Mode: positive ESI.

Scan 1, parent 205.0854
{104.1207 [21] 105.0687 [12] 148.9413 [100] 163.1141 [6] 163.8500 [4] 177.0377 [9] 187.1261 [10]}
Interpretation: Tentative composition C12H13O3+. A better scan would help confirm this. Much of the strong signal is not assigned to this ion. Observed at 1883 s.

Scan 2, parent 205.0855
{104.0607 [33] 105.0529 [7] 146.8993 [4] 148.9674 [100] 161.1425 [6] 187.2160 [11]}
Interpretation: Likely inorganic or metal-containing ion. A better scan would help confirm this. Estimated probability 0.78. Observed at 1937 s.

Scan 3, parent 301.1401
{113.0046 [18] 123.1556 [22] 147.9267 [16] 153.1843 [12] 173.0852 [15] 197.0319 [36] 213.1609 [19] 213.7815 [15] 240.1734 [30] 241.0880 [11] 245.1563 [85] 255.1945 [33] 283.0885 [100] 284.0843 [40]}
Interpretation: Tentative composition C16H22NaO4+. A better scan would help confirm this. Observed at 1923 s.

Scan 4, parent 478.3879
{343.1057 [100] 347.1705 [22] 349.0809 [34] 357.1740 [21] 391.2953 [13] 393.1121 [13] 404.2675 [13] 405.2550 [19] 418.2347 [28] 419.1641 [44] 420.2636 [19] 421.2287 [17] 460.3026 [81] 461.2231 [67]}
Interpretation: Tentative composition C29H52NO4+. Much of the strong signal is not assigned to this ion. Observed at 1904 s.

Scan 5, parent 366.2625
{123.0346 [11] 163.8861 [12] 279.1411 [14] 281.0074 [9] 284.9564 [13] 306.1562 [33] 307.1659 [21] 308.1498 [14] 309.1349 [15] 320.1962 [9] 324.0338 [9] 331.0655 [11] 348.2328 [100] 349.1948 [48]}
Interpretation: Tentative composition C21H36NO4+. A better scan would help confirm this. Much of the strong signal is not assigned to this ion. Observed at 1945 s.

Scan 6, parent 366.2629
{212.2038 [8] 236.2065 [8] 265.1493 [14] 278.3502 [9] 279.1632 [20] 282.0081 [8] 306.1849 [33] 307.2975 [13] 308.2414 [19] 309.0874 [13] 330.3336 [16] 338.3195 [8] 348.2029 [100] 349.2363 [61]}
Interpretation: Tentative composition C21H36NO4+. Much of the strong signal is not assigned to this ion. Observed at 1905 s.

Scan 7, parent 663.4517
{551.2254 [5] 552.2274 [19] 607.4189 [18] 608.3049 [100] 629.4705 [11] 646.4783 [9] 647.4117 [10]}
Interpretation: Composition C42H64O4P+; not identified further. A better scan would help confirm this. Much of the strong signal is not assigned to this ion. Observed at 1934 s.

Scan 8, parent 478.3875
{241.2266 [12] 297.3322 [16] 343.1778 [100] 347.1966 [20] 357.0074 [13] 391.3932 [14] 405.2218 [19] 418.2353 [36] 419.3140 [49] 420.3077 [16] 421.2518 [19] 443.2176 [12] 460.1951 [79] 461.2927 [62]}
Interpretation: Tentative composition C29H52NO4+. Much of the strong signal is not assigned to this ion. Observed at 1929 s.

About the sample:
Source: Homo sapiens
Mass spectrometer: LTQ Velos ETD
Sample: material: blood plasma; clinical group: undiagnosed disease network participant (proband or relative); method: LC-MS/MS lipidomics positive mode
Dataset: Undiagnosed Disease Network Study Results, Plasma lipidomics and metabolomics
